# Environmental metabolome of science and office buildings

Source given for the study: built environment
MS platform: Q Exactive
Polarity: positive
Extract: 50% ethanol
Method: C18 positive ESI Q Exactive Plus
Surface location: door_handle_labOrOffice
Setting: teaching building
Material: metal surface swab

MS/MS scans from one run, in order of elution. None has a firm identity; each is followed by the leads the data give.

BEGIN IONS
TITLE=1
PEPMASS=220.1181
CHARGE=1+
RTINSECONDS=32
60.0446 50
81.0699 10 C6H9+
82.0652 11
83.0491 11 C5H7O+
85.0284 10 C4H5O2+
85.0647 25 C5H9O+
86.0963 28
87.0440 25 C4H7O2+
90.0549 46
94.0649 14
95.0494 10 C6H7O+
95.0603 48
95.0854 10 C7H11+
101.0597 24 C5H9O2+
111.0440 23 C6H7O2+
113.0595 20 C6H9O2+
121.0646 16 C8H9O+ (loss of CH9NO4)
125.0595 31 C7H9O2+ (loss of C2H9NO3)
129.0546 17 C6H9O3+ (loss of C3H9NO2)
132.1018 36
139.0751 27 C8H11O2+ (loss of CH7NO3)
141.0544 22 C7H9O3+ (loss of C2H9NO2)
143.0702 20 C7H11O3+ (loss of C2H7NO2)
147.0645 10 C6H11O4+ (loss of C3H7NO)
149.0599 19 C9H9O2+ (loss of H9NO3)
167.0700 36 C9H11O3+ (loss of 2 H2O + NH3)
173.1276 19
174.0773 29
175.0871 25
176.1181 88
179.0296 15
184.0962 10 C9H14NO3+ (loss of 2 H2O)
185.0806 100 C9H13O4+ (loss of H2O + NH3)
202.1073 17 C9H16NO4+ (loss of H2O)
203.0911 39 C9H15O5+ (loss of NH3)
220.1179 68 C9H18NO5+ precursor
END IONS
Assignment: The ion is C9H18NO5+. A better scan would help confirm this. Confidence 0.97.

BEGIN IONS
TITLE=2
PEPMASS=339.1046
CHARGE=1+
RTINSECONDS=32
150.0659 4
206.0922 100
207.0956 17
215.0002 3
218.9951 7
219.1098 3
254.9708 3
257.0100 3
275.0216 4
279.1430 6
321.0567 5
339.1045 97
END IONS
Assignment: The ion is C14H20NaO8+. This ion alone may not settle the call.

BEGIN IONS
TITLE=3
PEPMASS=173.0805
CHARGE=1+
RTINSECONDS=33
57.0330 5 C3H5O+
67.0536 10 C5H7+
69.0699 7 C5H9+
71.0484 10 C4H7O+
81.0698 17 C6H9+ (loss of C2H4O4)
83.0491 5 C5H7O+ (loss of C3H6O3)
85.0283 7 C4H5O2+ (loss of C4H8O2)
85.0647 9 C5H9O+ (loss of C3H4O3)
93.0697 7 C7H9+ (loss of CH4O4)
95.0490 11 C6H7O+ (loss of C2H6O3)
95.0854 11 C7H11+ (loss of CH2O4)
97.0648 14 C6H9O+ (loss of C2H4O3)
99.0439 21 C5H7O2+ (loss of C3H6O2)
99.0803 18 C6H11O+ (loss of C2H2O3)
100.0756 7
109.0647 28 C7H9O+ (loss of CH2O2 + H2O)
109.1011 15
111.0440 9 C6H7O2+ (loss of C2H6O2)
111.0803 7 C7H11O+ (loss of CH2O3)
112.0756 27
113.0231 9 C5H5O3+ (loss of C3H8O)
113.0595 11 C6H9O2+ (loss of C2H4O2)
122.0191 38
127.0752 27 C7H11O2+ (loss of CH2O2)
128.1069 6
128.9504 6
132.0034 14
137.0596 36 C8H9O2+ (loss of 2 H2O)
137.0957 5
146.9610 7
148.9770 5
149.9403 10
150.0139 100
155.0700 19 C8H11O3+ (loss of H2O)
155.1065 18
173.0793 44 C8H13O4+ precursor
END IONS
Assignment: The ion is C8H13O4+. Confidence 0.99.

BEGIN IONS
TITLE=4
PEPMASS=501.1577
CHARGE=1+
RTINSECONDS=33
127.0366 1
137.0595 21 C8H9O2+
138.0631 1
140.0681 5
203.0225 2
206.0547 4 C9H11NaO4+•
207.0622 3 C9H12NaO4+
215.0516 1
229.0682 1 C8H14NaO6+
317.0839 17 C11H18NaO9+
318.0860 1
369.1152 4 C15H22NaO9+
406.1307 1
450.8709 1
498.1408 1
501.1575 100 C20H30NaO13+ precursor
END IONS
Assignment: Tentatively COc1cc(OC)c(OC2OC(COC3OCC(O)(CO)C3O)C(O)C(O)C2O)c(OC)c1 or a related isomer (C20H30O13, [M+Na]+). Class: Organooxygen compounds. Confidence 0.50.

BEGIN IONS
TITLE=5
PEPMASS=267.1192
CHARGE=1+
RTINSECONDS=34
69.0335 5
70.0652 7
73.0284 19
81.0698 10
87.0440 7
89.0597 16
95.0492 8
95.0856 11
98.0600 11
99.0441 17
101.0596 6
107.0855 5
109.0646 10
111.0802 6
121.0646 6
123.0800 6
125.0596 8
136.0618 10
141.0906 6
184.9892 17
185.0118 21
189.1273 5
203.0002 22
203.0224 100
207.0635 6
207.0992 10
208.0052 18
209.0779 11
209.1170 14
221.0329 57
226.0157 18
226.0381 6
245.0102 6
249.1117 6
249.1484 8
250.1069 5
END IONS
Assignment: Fragments with one fitting formula: 141.0906 C8H13O2+, 136.0618 C5H6N5+, 125.0596 C7H9O2+, 123.0800 C8H11O+, 111.0802 C7H11O+, 109.0646 C7H9O+, 107.0855 C8H11+, 101.0596 C5H9O2+, 99.0441 C5H7O2+, 98.0600 C5H8NO+, 95.0856 C7H11+, 95.0492 C6H7O+, 89.0597 C4H9O2+, 87.0440 C4H7O2+, 81.0698 C6H9+, 73.0284 C3H5O2+, 70.0652 C4H8N+, 69.0335 C4H5O+. Often a marker: 89.0597 (polyethylene glycol unit); isomers are possible.

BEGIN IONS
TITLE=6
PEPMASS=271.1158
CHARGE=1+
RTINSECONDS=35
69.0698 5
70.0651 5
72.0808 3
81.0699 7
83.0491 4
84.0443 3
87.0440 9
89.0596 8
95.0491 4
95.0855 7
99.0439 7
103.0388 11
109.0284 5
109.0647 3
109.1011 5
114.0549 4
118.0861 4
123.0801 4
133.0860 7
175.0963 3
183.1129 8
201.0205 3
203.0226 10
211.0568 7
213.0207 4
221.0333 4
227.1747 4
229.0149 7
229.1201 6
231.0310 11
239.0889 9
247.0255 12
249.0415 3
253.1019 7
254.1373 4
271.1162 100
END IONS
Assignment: Losses from the precursor: CH4O to 239.0889. Fragments with one fitting formula: 133.0860 C6H13O3+, 123.0801 C8H11O+, 118.0861 C5H12NO2+, 114.0549 C5H8NO2+, 109.1011 C8H13+, 109.0647 C7H9O+, 109.0284 C6H5O2+, 103.0388 C4H7O3+, 99.0439 C5H7O2+, 95.0855 C7H11+, 95.0491 C6H7O+, 89.0596 C4H9O2+, 87.0440 C4H7O2+, 84.0443 C4H6NO+, 83.0491 C5H7O+, 81.0699 C6H9+, 72.0808 C4H10N+, 70.0651 C4H8N+, 69.0698 C5H9+. Often a marker: 133.0860 (polyethylene glycol unit), 89.0596 (polyethylene glycol unit), 84.0443 (glutamate or glutamine fragment); isomers are possible.

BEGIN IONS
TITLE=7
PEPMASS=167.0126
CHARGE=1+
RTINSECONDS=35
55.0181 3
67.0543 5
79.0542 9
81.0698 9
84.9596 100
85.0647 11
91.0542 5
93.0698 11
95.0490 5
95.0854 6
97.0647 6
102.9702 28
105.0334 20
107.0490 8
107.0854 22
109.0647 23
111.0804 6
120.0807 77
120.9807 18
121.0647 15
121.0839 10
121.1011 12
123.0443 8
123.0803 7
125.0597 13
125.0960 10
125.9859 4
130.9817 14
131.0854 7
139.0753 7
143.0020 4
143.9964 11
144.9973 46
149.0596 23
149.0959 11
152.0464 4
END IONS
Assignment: Likely inorganic or metal-containing ion. A better scan would help confirm this. Confidence 0.78.

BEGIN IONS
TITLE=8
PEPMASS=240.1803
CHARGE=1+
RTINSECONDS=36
89.0596 100 C4H9O2+
90.0629 8
99.0439 4
107.0701 5 C4H11O3+ (*OCCOCCO)
133.0858 43
134.0891 6
151.0963 4 C6H15O4+ (*OCCOCCOCCO)
177.1119 6 C8H17O4+ (loss of C2H9NO)
181.0493 3
195.1225 40 C8H19O5+ (loss of C2H7N)
END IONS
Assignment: [M+NH4]+ of C10H22O5, probably 3,6,9,12-Tetraoxatetradecan-1-ol, CCOCCOCCOCCOCCO. Class: Organooxygen compounds. Confidence 0.75.
Structure candidates for C10H22O5 [M+NH4]+, most likely first: 3,6,9,12-Tetraoxatetradecan-1-ol, CCOCCOCCOCCOCCO (0.75); other (0.25)

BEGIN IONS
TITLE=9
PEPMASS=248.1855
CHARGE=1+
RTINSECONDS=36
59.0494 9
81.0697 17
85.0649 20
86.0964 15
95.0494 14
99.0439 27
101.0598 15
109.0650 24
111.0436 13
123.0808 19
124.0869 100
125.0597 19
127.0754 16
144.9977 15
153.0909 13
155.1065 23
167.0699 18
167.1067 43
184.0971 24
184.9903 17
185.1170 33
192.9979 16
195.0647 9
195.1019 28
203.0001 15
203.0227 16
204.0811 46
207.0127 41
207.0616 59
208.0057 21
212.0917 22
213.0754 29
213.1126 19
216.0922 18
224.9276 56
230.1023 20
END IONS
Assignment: Tentative composition C12H26NO4+.

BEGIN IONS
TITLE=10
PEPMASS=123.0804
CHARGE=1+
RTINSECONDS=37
53.0388 3
55.0182 4 C3H3O+ (loss of C5H8)
55.0545 3
67.0543 31 C5H7+ (loss of C3H4O)
68.0496 3
79.0178 6 C5H3O+ (loss of C3H8)
79.0542 17 C6H7+ (loss of C2H4O)
80.0494 12
81.0335 4 C5H5O+ (loss of C3H6)
81.0699 27 C6H9+ (loss of C2H2O)
88.0232 5
93.0698 6 C7H9+ (loss of CH2O)
95.0491 85 C6H7O+ (loss of C2H4)
95.0854 42 C7H11+ (loss of CO)
96.0443 17
96.0524 3
105.0334 4
105.0698 9 C8H9+ (loss of H2O)
112.0392 8
123.0803 100 C8H11O+ precursor
END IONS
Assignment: Ion C8H11O+, likely [M+H]+ of C8H10O; structure open. Confidence 0.85.

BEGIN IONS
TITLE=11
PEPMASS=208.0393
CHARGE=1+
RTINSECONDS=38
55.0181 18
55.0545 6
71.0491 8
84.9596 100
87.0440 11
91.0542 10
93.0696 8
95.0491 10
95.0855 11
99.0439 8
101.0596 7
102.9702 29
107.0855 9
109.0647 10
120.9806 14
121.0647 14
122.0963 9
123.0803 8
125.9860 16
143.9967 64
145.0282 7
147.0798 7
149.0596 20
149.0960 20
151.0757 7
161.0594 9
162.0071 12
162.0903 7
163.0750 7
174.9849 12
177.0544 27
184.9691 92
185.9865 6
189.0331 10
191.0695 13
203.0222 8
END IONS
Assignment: Fragments with one fitting formula: 87.0440 C4H7O2+, 71.0491 C4H7O+, 55.0545 C4H7+, 55.0181 C3H3O+.

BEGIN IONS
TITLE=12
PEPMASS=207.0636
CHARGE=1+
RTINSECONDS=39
55.0181 66 C3H3O+
71.0492 14 C4H7O+
84.9596 52
87.0439 21 C4H7O2+
89.0596 13
93.0699 18 C7H9+
95.0491 14 C6H7O+
95.0853 13
99.0440 21 C5H7O2+
102.9702 14
107.0853 19 C8H11+ (loss of C3O4)
109.0646 23 C7H9O+ (loss of C4H2O3)
121.0646 37 C8H9O+ (loss of C3H2O3)
121.1011 12
123.0803 19 C8H11O+ (loss of C3O3)
131.0492 14 C9H7O+ (loss of C2H4O3)
131.0854 12
135.0802 13 C9H11O+ (loss of C2O3)
143.9964 22
145.0282 23 C9H5O2+ (loss of C2H6O2)
148.1118 33
149.0596 50 C9H9O2+ (loss of C2H2O2)
149.0960 30
151.0753 33 C9H11O2+ (loss of C2O2)
151.1115 18
163.0753 13 C10H11O2+ (loss of CO2)
163.1115 13
167.9762 16
169.0489 13 C8H9O4+ (loss of C3H2)
177.0544 100 C10H9O3+ (loss of CH2O)
181.0851 16
185.9872 18
186.9650 18
191.0695 44
191.1060 21
191.1421 13
END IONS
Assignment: Tentative composition C11H11O4+. Confidence 0.70.

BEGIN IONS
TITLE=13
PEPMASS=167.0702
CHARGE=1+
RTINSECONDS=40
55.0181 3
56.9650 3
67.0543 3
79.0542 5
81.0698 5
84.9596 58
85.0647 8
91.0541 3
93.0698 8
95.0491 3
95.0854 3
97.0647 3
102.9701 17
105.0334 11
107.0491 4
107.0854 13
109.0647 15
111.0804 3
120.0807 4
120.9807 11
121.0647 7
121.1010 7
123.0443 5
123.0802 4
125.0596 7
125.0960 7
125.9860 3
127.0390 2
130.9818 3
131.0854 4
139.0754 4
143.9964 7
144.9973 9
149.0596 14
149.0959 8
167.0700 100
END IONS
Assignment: Ion C9H11O3+, likely [M+H]+ of C9H10O3; structure open.

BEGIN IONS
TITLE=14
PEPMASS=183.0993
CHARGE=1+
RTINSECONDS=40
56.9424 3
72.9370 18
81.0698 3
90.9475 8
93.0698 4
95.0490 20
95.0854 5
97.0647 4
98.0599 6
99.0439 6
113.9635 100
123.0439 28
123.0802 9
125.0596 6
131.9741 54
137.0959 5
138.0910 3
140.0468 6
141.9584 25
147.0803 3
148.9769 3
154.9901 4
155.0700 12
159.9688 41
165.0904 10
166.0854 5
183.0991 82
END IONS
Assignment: Tentative composition C6H11N6O+. A better scan would help confirm this. Much of the strong signal is not assigned to this ion.

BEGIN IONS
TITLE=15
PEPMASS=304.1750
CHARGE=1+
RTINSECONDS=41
69.0335 4
97.0049 5
102.0914 4
111.0204 4
113.0596 100 C6H9O2+ (*CCOC(=O)C(=C)C)
114.0629 3
137.0597 13 C8H9O2+
151.0389 6 C8H7O3+
195.0778 3
END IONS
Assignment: [M+NH4]+ of C14H22O6, probably C=C(C)C(=O)OCCOCCOCCOC(=O)C(=C)C. Class: Carboxylic acids and derivatives. Confidence 0.74.
Structure candidates for C14H22O6 [M+NH4]+, most likely first: C=C(C)C(=O)OCCOCCOCCOC(=O)C(=C)C (0.74); other (0.26)

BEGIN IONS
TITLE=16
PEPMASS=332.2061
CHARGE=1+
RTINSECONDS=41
86.0963 4
105.0335 5 C7H5O+
125.0962 4
137.0596 16 C8H9O2+
143.1068 4 C8H15O2+
149.0596 100 C9H9O2+
150.0631 5
167.0701 19 C9H11O3+
205.0810 4
END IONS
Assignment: Ion C16H30NO6+, likely [M+NH4]+ of C16H26O6; structure open. A better scan would help confirm this. Confidence 0.72.
